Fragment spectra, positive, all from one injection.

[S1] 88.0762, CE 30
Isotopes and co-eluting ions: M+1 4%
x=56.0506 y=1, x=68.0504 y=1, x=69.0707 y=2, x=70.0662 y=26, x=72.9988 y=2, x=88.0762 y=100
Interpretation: The ion is C4H10NO+. It comes off at 8.5 min.
Structure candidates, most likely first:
Diethanolamine, OCCNCCO as [M+H-H2O]+, p=28%
1,2-dimethylaziridin-2-ol, CN1CC1(C)O as [M+H]+, p=5%
2-(1-Aziridinyl)ethanol, OCCN1CC1 as [M+H]+, p=4%
not listed, p=63%
Peak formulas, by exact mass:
56.0506 C3H6N+ (CH4O lost)
70.0662 C4H8N+ (H2O lost)
88.0762 C4H10NO+ precursor

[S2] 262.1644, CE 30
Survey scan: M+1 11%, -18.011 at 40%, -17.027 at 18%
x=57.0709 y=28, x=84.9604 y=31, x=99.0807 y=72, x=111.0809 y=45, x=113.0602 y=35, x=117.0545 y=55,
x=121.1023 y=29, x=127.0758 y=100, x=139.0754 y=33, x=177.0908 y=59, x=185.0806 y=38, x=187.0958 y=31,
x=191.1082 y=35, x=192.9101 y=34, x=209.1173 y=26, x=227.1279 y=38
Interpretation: Likely formula C12H20O5 ([M+NH4]+, ion C12H24NO5+). It comes off at 8.6 min.
Peak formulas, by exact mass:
57.0709 C4H9+
99.0807 C6H11O+
111.0809 C7H11O+
113.0602 C6H9O2+
117.0545 C5H9O3+
121.1023 C9H13+
127.0758 C7H11O2+
139.0754 C8H11O2+
177.0908 C11H13O2+ (CH11NO3 lost)
185.0806 C9H13O4+ (C3H11NO lost)
191.1082 C12H15O2+ (H9NO3 lost)
209.1173 C12H17O3+ (2 H2O + NH3 lost)
227.1279 C12H19O4+ (H2O + NH3 lost)

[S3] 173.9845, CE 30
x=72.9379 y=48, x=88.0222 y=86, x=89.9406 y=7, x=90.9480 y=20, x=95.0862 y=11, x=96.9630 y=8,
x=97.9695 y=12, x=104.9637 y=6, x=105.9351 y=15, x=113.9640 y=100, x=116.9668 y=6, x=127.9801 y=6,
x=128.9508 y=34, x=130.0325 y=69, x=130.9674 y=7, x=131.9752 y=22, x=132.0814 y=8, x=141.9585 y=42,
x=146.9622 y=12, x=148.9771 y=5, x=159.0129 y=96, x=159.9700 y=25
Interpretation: Reads as inorganic or metal-containing ion. It comes off at 8.6 min.

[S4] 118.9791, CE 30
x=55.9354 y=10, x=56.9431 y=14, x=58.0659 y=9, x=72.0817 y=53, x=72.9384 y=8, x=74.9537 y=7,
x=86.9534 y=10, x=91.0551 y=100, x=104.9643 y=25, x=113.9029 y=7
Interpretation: Reads as inorganic or metal-containing ion. A better scan would help confirm this. It comes off at 8.6 min.

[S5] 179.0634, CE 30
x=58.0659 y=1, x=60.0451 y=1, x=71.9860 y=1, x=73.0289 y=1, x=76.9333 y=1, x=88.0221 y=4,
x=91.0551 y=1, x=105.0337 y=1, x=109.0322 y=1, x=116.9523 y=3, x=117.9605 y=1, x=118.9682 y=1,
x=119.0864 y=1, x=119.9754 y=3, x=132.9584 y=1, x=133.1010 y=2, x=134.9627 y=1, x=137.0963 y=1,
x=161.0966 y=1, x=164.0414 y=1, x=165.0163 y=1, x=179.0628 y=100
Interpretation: Reads as inorganic or metal-containing ion. A better scan would help confirm this. It comes off at 8.5 min.

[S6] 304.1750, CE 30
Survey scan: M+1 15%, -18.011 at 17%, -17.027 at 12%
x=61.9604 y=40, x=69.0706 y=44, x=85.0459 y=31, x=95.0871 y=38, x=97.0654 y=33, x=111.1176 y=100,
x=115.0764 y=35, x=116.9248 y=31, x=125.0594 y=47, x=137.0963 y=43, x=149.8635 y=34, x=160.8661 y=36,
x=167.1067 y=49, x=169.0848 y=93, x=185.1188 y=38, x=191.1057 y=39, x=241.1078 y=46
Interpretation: Ion formula probably C14H26NO6+. It comes off at 8.6 min.
Peak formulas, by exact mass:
69.0706 C5H9+
97.0654 C6H9O+
111.1176 C8H15+
115.0764 C6H11O2+
125.0594 C7H9O2+
137.0963 C9H13O+
167.1067 C10H15O2+
185.1188 C10H17O3+
241.1078 C12H17O5+ (C2H9NO lost)

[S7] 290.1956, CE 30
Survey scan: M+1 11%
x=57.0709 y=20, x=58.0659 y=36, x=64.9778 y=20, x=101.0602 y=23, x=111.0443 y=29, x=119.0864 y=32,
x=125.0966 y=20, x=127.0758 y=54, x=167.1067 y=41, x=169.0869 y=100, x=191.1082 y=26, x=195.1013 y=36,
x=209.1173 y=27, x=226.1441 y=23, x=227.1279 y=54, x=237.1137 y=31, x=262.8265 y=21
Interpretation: Ion formula probably C14H28NO5+. It comes off at 8.6 min.
Peak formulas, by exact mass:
57.0709 C4H9+
101.0602 C5H9O2+
111.0443 C6H7O2+
119.0864 C9H11+
125.0966 C8H13O+
127.0758 C7H11O2+
191.1082 C12H15O2+ (C2H13NO3 lost)
209.1173 C12H17O3+ (C2H11NO2 lost)
226.1441 C12H20NO3+ (C2H8O2 lost)
227.1279 C12H19O4+ (C2H9NO lost)

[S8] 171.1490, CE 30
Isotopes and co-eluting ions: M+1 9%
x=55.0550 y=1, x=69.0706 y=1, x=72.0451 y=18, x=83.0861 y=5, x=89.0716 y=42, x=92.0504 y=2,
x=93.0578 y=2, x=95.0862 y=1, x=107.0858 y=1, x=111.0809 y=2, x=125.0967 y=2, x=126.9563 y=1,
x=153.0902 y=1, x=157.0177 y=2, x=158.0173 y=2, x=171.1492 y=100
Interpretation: Tentatively 3-Cyclohexyl-1,1-dimethylurea, CN(C)C(=O)NC1CCCCC1 (C9H18N2O, [M+H]+). It comes off at 8.5 min.
Structure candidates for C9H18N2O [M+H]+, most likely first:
3-Cyclohexyl-1,1-dimethylurea, CN(C)C(=O)NC1CCCCC1, p=65%
not listed, p=35%
Peak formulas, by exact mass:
72.0451 C3H6NO+ (C6H13N lost)
83.0861 C6H11+ (C3H8N2O lost)
89.0716 C3H9N2O+ (C6H10 lost)
92.0504 C6H6N+ (C3H13NO lost)
111.0809 C7H11O+ (C2H8N2 lost)
171.1492 C9H19N2O+ precursor

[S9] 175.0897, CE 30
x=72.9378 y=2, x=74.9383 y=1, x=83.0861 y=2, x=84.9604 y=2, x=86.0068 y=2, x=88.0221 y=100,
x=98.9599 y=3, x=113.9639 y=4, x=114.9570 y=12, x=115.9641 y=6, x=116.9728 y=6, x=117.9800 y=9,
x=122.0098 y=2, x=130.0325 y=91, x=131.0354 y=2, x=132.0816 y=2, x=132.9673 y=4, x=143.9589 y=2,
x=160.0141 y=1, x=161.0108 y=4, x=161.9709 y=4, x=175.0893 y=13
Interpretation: Likely formula C7H14N2OS ([M+H]+, ion C7H15N2OS+). It comes off at 8.6 min.
Structure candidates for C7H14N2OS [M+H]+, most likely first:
N,N-dimethylmorpholine-4-carbothioamide, CN(C)C(=S)N1CCOCC1, p=37%
not listed, p=63%
Peak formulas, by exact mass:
88.0221 C3H6NS+ (C4H9NO lost)
130.0325 C5H8NOS+ (C2H7N lost)
175.0893 C7H15N2OS+ precursor

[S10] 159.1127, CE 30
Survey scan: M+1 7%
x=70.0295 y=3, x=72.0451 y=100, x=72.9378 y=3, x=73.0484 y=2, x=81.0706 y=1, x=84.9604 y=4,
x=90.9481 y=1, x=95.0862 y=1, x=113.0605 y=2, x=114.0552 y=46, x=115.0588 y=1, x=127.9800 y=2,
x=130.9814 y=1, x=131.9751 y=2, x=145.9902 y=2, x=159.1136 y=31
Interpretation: Tentatively N,N-dimethylmorpholine-4-carboxamide, CN(C)C(=O)N1CCOCC1 or a related isomer (C7H14N2O2, [M+H]+). It comes off at 8.6 min.
Structure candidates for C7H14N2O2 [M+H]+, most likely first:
N,N-dimethylmorpholine-4-carboxamide, CN(C)C(=O)N1CCOCC1, p=40%
not listed, p=60%
Peak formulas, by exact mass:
72.0451 C3H6NO+ (C4H9NO lost)
114.0552 C5H8NO2+ (C2H7N lost)
159.1136 C7H15N2O2+ precursor

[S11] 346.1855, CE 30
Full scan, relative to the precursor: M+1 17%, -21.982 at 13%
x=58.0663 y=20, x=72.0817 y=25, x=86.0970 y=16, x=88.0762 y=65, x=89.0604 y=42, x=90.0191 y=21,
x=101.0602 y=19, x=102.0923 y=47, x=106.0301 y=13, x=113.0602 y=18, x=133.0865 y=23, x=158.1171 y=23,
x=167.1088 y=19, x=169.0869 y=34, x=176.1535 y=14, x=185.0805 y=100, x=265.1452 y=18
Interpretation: The ion is C16H28NO7+. A better scan would help confirm this. It comes off at 8.5 min.
Peak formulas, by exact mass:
89.0604 C4H9O2+
101.0602 C5H9O2+
113.0602 C6H9O2+
133.0865 C6H13O3+
169.0869 C9H13O3+
265.1452 C15H21O4+ (CH7NO3 lost)

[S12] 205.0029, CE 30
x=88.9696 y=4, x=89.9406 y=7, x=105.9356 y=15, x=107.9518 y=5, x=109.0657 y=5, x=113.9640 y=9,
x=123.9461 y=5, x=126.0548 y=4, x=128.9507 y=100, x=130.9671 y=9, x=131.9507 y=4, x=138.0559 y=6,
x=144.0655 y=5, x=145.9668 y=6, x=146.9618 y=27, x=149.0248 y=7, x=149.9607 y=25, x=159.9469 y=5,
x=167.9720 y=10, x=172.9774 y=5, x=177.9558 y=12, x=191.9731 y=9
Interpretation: Reads as inorganic or metal-containing ion. It comes off at 8.6 min.

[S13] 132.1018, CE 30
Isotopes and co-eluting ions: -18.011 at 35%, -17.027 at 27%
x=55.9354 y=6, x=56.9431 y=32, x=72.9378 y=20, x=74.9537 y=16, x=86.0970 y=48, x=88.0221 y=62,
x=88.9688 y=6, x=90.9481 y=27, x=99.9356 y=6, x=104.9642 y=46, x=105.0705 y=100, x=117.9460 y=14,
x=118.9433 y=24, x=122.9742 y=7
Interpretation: The ion is C6H14NO2+. Some main peaks are unassigned, so the spectrum may be mixed. It comes off at 8.6 min.

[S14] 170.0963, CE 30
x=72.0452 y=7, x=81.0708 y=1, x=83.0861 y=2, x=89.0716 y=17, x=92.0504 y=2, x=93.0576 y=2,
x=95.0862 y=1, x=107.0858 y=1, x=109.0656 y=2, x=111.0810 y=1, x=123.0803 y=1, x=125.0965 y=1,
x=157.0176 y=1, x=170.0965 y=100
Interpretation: The ion is C12H12N+. It comes off at 8.6 min.

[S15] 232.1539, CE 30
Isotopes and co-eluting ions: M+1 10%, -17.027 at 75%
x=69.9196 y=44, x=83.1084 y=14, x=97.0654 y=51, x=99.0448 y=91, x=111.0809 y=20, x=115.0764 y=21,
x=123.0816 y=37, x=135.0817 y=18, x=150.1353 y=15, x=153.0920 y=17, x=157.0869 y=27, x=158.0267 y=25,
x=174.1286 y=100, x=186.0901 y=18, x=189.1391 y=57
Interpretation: Likely formula C11H18O4 ([M+NH4]+, ion C11H22NO4+). It comes off at 8.5 min.
Peak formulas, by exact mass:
97.0654 C6H9O+
99.0448 C5H7O2+
111.0809 C7H11O+
115.0764 C6H11O2+
123.0816 C8H11O+
135.0817 C9H11O+ (C2H11NO3 lost)
153.0920 C9H13O2+ (C2H9NO2 lost)
157.0869 C8H13O3+ (C3H9NO lost)

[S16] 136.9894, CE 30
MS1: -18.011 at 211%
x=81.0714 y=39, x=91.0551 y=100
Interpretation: Reads as iron adduct ion (FeC2H9O3+). A better scan would help confirm this. It comes off at 8.5 min.

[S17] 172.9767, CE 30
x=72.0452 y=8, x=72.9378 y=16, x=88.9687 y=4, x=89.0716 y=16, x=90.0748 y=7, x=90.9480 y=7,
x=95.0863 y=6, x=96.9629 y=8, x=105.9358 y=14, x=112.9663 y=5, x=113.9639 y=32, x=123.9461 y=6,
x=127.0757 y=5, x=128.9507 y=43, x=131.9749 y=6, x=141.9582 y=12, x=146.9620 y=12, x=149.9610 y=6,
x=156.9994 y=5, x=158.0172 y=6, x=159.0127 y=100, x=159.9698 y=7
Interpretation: Reads as inorganic or metal-containing ion. It comes off at 8.6 min.

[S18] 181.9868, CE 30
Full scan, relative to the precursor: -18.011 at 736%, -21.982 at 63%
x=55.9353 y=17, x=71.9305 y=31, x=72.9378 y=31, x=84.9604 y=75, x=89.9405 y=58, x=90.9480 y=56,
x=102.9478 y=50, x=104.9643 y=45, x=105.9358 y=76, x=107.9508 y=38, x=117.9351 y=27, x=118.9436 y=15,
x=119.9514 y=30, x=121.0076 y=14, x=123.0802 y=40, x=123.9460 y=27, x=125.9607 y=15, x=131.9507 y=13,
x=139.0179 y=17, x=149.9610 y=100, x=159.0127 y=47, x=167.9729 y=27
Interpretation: Reads as inorganic or metal-containing ion. It comes off at 8.5 min.

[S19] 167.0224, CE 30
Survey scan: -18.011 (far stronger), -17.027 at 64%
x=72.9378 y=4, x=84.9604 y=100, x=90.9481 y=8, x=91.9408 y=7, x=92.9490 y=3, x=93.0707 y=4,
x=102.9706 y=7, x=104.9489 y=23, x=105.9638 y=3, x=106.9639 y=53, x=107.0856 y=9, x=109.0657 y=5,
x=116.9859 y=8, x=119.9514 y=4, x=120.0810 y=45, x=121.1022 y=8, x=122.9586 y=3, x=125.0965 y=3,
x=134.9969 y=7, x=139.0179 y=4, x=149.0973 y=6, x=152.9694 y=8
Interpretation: Reads as inorganic or metal-containing ion. It comes off at 8.6 min.

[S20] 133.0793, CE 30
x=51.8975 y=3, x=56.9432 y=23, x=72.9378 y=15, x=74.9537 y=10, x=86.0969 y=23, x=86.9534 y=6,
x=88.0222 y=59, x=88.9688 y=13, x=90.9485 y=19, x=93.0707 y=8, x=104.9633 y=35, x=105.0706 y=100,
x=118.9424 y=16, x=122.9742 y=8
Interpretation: Ion formula probably C5H13N2S+. Some main peaks are unassigned, so the spectrum may be mixed. It comes off at 8.5 min.

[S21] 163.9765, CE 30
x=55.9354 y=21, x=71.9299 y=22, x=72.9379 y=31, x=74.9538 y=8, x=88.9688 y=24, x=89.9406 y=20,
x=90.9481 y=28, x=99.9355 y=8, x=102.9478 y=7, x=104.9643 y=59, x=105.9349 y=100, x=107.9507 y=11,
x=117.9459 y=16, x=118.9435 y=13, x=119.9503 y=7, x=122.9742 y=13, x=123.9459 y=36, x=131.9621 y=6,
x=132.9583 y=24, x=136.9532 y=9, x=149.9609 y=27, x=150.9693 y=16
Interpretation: Reads as inorganic or metal-containing ion. It comes off at 8.6 min.

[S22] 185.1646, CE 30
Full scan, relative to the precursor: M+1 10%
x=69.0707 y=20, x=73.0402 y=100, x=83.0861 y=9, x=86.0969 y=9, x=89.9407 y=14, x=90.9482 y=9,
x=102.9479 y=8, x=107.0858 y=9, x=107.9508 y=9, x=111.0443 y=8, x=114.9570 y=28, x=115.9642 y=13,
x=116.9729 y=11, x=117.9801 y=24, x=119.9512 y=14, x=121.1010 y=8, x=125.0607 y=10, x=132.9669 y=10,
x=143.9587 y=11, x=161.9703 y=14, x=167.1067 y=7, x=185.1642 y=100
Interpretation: Ion formula probably C10H21N2O+. It comes off at 8.5 min.

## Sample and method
Source: Homo sapiens
Acquired on: Agilent 6545 QTOF
Preparation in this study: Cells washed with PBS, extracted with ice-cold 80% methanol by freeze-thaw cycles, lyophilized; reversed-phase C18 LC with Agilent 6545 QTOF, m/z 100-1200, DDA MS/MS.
Strain: MDA-MB-231
Material: breast cancer cells
Extract: 80% methanol
Genotype: KDM2B knockdown (shKDM2B)
Sample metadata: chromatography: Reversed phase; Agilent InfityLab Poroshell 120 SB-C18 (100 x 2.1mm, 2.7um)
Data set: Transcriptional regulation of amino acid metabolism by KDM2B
